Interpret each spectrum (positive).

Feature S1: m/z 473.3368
(428.2788,69) C26H38NO4+ loss of C2H7N
(410.2682,100)
(277.1779,13)
(259.1688,7) C17H23O2+
(217.1587,7) C15H21O+
(199.1485,4) C15H19+
(176.1074,9) C11H14NO+
(175.1484,7) C13H19+
(173.1325,5) C13H17+
(161.1326,10) C12H17+
(159.1168,9) C12H15+
(157.1010,5) C12H13+
(152.1069,72) C9H14NO+
(134.0962,14) C9H12N+
(133.1013,7) C10H13+
(123.1170,4) C9H15+
(121.1014,9) C9H13+
(117.0701,65) C9H9+
(109.1015,6) C8H13+
(107.0857,9) C8H11+
(105.0699,5) C8H9+
(97.0651,7) C6H9O+
(95.0860,9) C7H11+
(95.0496,6) C6H7O+
(93.0703,8) C7H9+
(91.9695,5)
(91.0547,54) C7H7+
(81.0705,12) C6H9+
(71.0499,4) C4H7O+
(69.0707,5) C5H9+
Which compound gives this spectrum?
Ion formula probably C28H45N2O4+. Confidence 0.77. Elutes at 3.7 min.

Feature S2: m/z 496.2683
(420.2530,78) C27H34NO3+ loss of C2H4O3
(402.2427,68) C27H32NO2+ loss of C2H6O4
(384.2304,27) C24H32O4+•
(372.2326,17) C26H30NO+
(294.1859,37) C20H24NO+
(292.1688,15) C17H24O4+•
(266.1539,24) C18H20NO+
(264.1384,20) C18H18NO+
(254.1539,16) C17H20NO+
(252.1384,18) C17H18NO+
(240.1380,19) C16H18NO+
(237.1632,16)
(209.1316,13)
(200.1071,14) C13H14NO+
(195.1172,17) C15H15+
(174.0912,22) C11H12NO+
(172.0759,14) C11H10NO+
(157.1010,13) C12H13+
(149.0962,14) C10H13O+
(147.1166,16) C11H15+
(145.1012,29) C11H13+
(135.0806,16) C9H11O+
(133.1011,27) C10H13+
(131.0856,18) C10H11+
(121.0650,30) C8H9O+
(120.0810,100) C8H10N+
(119.0857,64) C9H11+
(117.0701,13) C9H9+
(109.0650,28) C7H9O+
(107.0857,21) C8H11+
(105.0706,33) C8H9+
(95.0859,24) C7H11+
(93.0705,25) C7H9+
(91.0548,73) C7H7+
(83.0498,20) C5H7O+
(81.0704,16) C6H9+
What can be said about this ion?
Likely formula C29H37NO6 ([M+H]+, ion C29H38NO6+). Confidence 0.80. Elutes at 3.9 min.

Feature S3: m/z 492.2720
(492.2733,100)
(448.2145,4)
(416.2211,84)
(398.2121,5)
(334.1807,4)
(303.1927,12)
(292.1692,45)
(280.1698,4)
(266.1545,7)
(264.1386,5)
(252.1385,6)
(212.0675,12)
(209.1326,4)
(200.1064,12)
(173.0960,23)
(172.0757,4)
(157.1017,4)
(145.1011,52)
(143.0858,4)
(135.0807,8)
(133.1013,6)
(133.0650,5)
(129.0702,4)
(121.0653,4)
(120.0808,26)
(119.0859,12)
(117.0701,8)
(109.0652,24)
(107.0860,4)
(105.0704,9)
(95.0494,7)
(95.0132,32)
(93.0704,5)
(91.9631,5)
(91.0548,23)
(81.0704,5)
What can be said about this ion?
Low-mass fragments fit 145.1011 C11H13+, 135.0807 C9H11O+, 133.1013 C10H13+, 120.0808 C8H10N+, 119.0859 C9H11+, 117.0701 C9H9+, 109.0652 C7H9O+, 105.0704 C8H9+, 95.0494 C6H7O+, 95.0132 C5H3O2+, 93.0704 C7H9+, 91.0548 C7H7+, 81.0704 C6H9+. Formula: undetermined. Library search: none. Elutes at 3.7 min.

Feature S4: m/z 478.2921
(478.2919,100) precursor
(461.3262,3)
(460.2806,8)
(460.2114,69)
(442.1994,7)
(416.2202,6)
(398.2129,7)
(313.1426,6) C17H22NaO4+
(295.1318,3) C17H20NaO3+
(292.1701,7) C20H22NO+
(280.1701,6) C19H22NO+
(266.1537,4) C18H20NO+
(265.1076,4)
(251.1434,6) C18H19O+
(249.1275,6) C18H17O+
(203.1062,8)
(185.0969,4) C13H13O+
(174.0918,5) C11H12NO+
(173.0961,5) C12H13O+
(157.1007,4) C12H13+
(145.1012,27) C11H13+
(133.1013,9) C10H13+
(131.0339,10) C5H7O4+
(129.0694,4) C10H9+
(121.0648,12) C8H9O+
(120.0812,28) C8H10N+
(119.0858,10) C9H11+
(117.0705,7) C9H9+
(109.0645,4) C7H9O+
(107.0856,4) C8H11+
(105.0703,5) C8H9+
(95.0861,5) C7H11+
(93.0701,7) C7H9+
(91.9697,6)
(91.0547,24) C7H7+
(57.0343,5) C3H5O+
What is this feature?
Ion formula probably C28H41NNaO4+. Another ion of the same compound would help confirm this. Confidence 0.74. Elutes at 3.7 min.

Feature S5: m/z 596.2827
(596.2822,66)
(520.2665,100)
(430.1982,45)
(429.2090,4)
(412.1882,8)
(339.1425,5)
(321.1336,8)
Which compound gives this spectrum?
Formula candidates: C31H43NNaO9+, score 0.48. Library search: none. Elutes at 3.7 min.

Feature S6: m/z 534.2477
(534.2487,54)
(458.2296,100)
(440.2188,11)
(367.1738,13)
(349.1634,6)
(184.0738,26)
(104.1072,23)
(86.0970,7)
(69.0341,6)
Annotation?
Low-mass fragments fit 104.1072 C5H14NO+, 86.0970 C5H12N+, 69.0341 C4H5O+. Formula: undetermined. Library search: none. Elutes at 3.7 min.

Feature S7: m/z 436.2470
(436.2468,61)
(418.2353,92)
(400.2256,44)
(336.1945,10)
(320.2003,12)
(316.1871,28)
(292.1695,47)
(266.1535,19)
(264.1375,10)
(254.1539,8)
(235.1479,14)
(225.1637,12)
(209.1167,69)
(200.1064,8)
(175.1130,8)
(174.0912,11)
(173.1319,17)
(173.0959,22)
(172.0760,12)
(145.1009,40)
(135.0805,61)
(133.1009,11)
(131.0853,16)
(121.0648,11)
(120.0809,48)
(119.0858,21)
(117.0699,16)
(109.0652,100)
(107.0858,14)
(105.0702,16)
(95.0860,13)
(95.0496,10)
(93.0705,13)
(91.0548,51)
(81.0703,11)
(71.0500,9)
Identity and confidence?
Low-mass fragments fit 145.1009 C11H13+, 135.0805 C9H11O+, 133.1009 C10H13+, 131.0853 C10H11+, 121.0648 C8H9O+, 120.0809 C8H10N+, 119.0858 C9H11+, 117.0699 C9H9+, 109.0652 C7H9O+, 107.0858 C8H11+, 105.0702 C8H9+, 95.0860 C7H11+, 95.0496 C6H7O+, 93.0705 C7H9+, 91.0548 C7H7+, 81.0703 C6H9+, 71.0500 C4H7O+. Formula: undetermined. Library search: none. Elutes at 3.8 min.

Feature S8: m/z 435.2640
(435.2643,32) precursor
(417.2630,7)
(148.1120,14) C10H14N+
(134.0963,4) C9H12N+
(120.0813,7) C8H10N+
(108.0811,100) C7H10N+
(91.0545,6) C7H7+
What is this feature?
Ion formula probably C27H35N2O3+. Confidence 0.65. Elutes at 3.9 min.

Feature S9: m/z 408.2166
(408.2161,100) precursor
(390.2043,16)
(299.1532,5)
(280.1333,9) C18H18NO2+
(264.1397,7) C18H18NO+
(256.1329,6) C16H18NO2+
(236.1079,9) C16H14NO+
(226.1220,11)
(225.1272,8) C16H17O+
(200.1069,16) C13H14NO+
(198.0920,10) C13H12NO+
(195.1220,11)
(141.0696,5) C11H9+
(123.0802,8) C8H11O+
(121.0649,10) C8H9O+
(120.0810,9) C8H10N+
(109.0652,7) C7H9O+
(91.0547,52) C7H7+
(89.0605,9)
Identity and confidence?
Likely formula C25H29NO4 ([M+H]+, ion C25H30NO4+). Confidence 0.85. Elutes at 3.9 min.

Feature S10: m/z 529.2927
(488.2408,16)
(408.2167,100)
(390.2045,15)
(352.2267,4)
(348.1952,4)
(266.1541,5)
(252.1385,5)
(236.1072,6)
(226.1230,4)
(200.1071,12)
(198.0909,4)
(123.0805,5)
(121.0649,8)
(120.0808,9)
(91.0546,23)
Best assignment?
Low-mass fragments fit 121.0649 C8H9O+, 120.0808 C8H10N+, 91.0546 C7H7+. Formula: undetermined. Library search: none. Elutes at 3.9 min.

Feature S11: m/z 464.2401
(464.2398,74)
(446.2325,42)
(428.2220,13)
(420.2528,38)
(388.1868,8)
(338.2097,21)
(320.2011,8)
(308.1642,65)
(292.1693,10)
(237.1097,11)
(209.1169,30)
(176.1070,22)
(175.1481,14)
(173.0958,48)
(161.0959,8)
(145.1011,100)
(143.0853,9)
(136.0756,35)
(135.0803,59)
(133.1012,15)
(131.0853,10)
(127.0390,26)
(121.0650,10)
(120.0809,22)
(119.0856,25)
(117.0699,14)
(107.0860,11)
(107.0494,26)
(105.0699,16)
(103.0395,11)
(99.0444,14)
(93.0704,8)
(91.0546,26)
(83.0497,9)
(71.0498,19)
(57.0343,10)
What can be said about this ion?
Mass differences fit H2O to 446.2325, CO2 to 420.2528. Formula candidates: C21H39NO8P+, score 0.86; C26H35NNaO5+, score 0.09. Top candidate: [M+H]+ of C21H38NO8P. Assuming C21H39NO8P+: fragment formulas: 446.2325 C21H37NO7P+, 428.2220 C21H35NO6P+, 420.2528 C20H39NO6P+, 338.2097 C15H33NO5P+, 308.1642 C13H27NO5P+, 209.1169 C12H17O3+, 176.1070 C11H14NO+, 175.1481 C13H19+, 173.0958 C12H13O+, 161.0959 C11H13O+, 145.1011 C11H13+, 143.0853 C11H11+, 136.0756 C8H10NO+, 135.0803 C9H11O+, 133.1012 C10H13+, 131.0853 C10H11+, 127.0390 C6H7O3+, 121.0650 C8H9O+, 120.0809 C8H10N+, 119.0856 C9H11+, 117.0699 C9H9+, 107.0860 C8H11+, 107.0494 C7H7O+, 105.0699 C8H9+, 103.0395 C4H7O3+, 99.0444 C5H7O2+, 93.0704 C7H9+, 91.0546 C7H7+, 83.0497 C5H7O+, 71.0498 C4H7O+, 57.0343 C3H5O+. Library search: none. Elutes at 3.9 min.

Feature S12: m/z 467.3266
(449.2501,29)
(437.2518,7)
(431.2408,27)
(419.2390,7)
(413.2274,12)
(404.2577,100) C27H34NO2+ loss of C2H9NO
(339.2155,7)
(322.2162,8) C22H28NO+
(321.2050,5)
(293.1711,5)
(292.1689,35)
(281.1716,6)
(280.1697,5) C19H22NO+
(267.1562,5)
(266.1533,17)
(191.1068,6) C12H15O2+
(174.0903,8)
(173.1320,8) C13H17+
(173.0961,25) C12H13O+
(172.0750,6)
(146.1046,11)
(145.1011,41) C11H13+
(133.1008,9) C10H13+
(131.0853,8) C10H11+
(121.0845,8)
(121.0651,12) C8H9O+
(120.0810,34) C8H10N+
(119.0858,16) C9H11+
(105.0701,9) C8H9+
(101.0601,16) C5H9O2+
(95.0861,5) C7H11+
(92.0582,7)
(91.0548,23) C7H7+
(83.0498,36) C5H7O+
(81.0702,6) C6H9+
(55.0550,14) C4H7+
Best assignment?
Ion formula probably C29H43N2O3+. Confidence 0.63. Elutes at 3.9 min.

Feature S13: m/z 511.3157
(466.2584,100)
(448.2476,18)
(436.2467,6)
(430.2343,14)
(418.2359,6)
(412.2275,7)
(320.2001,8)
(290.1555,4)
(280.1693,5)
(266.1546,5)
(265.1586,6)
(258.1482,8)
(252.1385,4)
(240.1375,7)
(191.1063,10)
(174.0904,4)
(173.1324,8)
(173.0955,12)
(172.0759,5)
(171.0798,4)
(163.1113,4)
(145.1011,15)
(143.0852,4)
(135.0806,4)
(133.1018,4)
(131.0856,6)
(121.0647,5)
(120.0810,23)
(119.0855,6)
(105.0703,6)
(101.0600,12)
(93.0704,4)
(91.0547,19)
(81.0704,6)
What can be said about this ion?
Mass differences fit C2H7N to 466.2584. Low-mass fragments fit 173.1324 C13H17+, 145.1011 C11H13+, 131.0856 C10H11+, 120.0810 C8H10N+, 119.0855 C9H11+, 105.0703 C8H9+, 101.0600 C5H9O2+, 91.0547 C7H7+, 81.0704 C6H9+. Formula: undetermined. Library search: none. Elutes at 3.9 min.

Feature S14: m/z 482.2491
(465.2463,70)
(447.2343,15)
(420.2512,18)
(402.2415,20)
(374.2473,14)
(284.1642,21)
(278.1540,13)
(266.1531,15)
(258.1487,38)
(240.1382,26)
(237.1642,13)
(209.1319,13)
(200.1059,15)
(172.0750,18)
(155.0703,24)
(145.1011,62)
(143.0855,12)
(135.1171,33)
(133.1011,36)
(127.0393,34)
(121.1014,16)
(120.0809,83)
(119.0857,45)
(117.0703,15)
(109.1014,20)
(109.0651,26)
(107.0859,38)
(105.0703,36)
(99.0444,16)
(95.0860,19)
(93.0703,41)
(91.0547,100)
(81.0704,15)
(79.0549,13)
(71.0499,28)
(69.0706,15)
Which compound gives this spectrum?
Low-mass fragments fit 145.1011 C11H13+, 143.0855 C11H11+, 135.1171 C10H15+, 133.1011 C10H13+, 127.0393 C6H7O3+, 121.1014 C9H13+, 120.0809 C8H10N+, 119.0857 C9H11+, 117.0703 C9H9+, 109.1014 C8H13+, 109.0651 C7H9O+, 107.0859 C8H11+, 105.0703 C8H9+, 99.0444 C5H7O2+, 95.0860 C7H11+, 93.0703 C7H9+, 91.0547 C7H7+, 81.0704 C6H9+, 79.0549 C6H7+, 71.0499 C4H7O+, 69.0706 C5H9+. Formula candidates: C23H36N3O8+, score 0.40. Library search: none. Elutes at 3.8 min.

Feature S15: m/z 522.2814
(522.2819,100) precursor
(432.2141,18) C25H31NNaO4+ loss of C4H10O2
(333.2032,24) C18H30NaO4+
(280.0147,2)
(225.0893,2) C13H14NaO2+
(212.0677,13) C10H12O5+•
Best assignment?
Ion formula probably C29H41NNaO6+. Confidence 0.64. Elutes at 3.9 min.
Possible structures for C29H41NO6 [M+Na]+ (probability): Beloranib, COC1C(OC(=O)C=Cc2ccc(OCCN(C)C)cc2)CCC2(CO2)C1C1(C)OC1CC=C(C)C, p=0.37 | not listed, p=0.63

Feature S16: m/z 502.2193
(468.7385,7)
(461.3302,7)
(458.2283,87)
(440.2198,53) C27H31NNaO3+ loss of CH2O3
(367.1759,9)
(349.1637,12) C17H26NaO6+
(297.1360,7)
(264.9477,6)
(264.1363,8) C16H19NNaO+
(263.1278,24) C15H19O4+
(261.1089,72)
(240.0996,6) C13H15NNaO2+
(192.0767,9)
(172.0734,100) C9H11NNaO+
(112.8437,6)
(109.0650,8) C7H9O+
(93.1201,6)
(91.9627,12)
(74.9640,6)
(66.0027,6)
Annotation?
Likely formula C28H33NO6 ([M+Na]+, ion C28H33NNaO6+). This scan alone may not settle the call. Confidence 0.92. Elutes at 3.9 min.
Possible structures for C28H33NO6 [M+Na]+ (probability): CC1C=COC(=O)OC23C(O)=NC(Cc4ccccc4)C2C(C)C2(C)OC2C3C=CCC(C)C1=O, p=0.08 | CC1=C(C)C2C(Cc3ccccc3)NC(=O)C23OC(=O)OC=CC(C)C(=O)C(C)CC=CC3C1O (in silico), p=0.03 | not listed, p=0.89

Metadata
Species: Solanum tuberosum
Mass spectrometer: Orbitrap
Extract: methanol with 1% acetic acid
Material: tuber skin (periderm)
